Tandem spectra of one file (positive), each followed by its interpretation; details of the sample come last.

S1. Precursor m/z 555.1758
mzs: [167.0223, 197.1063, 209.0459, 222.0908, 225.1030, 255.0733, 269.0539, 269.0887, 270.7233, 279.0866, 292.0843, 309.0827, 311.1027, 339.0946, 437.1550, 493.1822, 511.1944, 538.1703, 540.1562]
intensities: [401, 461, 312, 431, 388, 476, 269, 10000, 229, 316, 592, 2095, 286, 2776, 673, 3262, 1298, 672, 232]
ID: Ranked ion formulas (unconfirmed): C26H32N2NaO8S+, score 0.15. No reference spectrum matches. tR 440 s.

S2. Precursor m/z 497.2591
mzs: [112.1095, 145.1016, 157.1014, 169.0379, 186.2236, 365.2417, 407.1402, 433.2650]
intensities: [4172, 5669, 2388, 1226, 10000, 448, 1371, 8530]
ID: Fragments with one fitting formula: 157.1014 C12H13+, 145.1016 C11H13+. No formula scored well. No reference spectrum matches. tR 534 s.

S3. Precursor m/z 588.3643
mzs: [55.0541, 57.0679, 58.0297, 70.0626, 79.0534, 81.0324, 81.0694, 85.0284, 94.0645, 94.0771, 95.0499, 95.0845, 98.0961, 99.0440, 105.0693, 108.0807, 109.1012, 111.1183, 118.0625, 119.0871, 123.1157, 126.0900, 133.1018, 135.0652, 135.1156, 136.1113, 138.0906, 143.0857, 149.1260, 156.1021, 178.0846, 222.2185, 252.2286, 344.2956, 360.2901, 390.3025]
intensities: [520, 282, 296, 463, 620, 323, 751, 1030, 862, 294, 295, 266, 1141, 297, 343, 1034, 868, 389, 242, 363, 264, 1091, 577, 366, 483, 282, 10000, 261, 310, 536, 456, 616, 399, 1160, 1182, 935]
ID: Fragments with one fitting formula: 108.0807 C7H10N+, 98.0961 C6H12N+, 85.0284 C4H5O2+. No formula scored well. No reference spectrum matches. tR 587 s.

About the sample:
Organism: Penicillium atrosanguineum
MS platform: 6545 Q-TOF LC/MS
Preparation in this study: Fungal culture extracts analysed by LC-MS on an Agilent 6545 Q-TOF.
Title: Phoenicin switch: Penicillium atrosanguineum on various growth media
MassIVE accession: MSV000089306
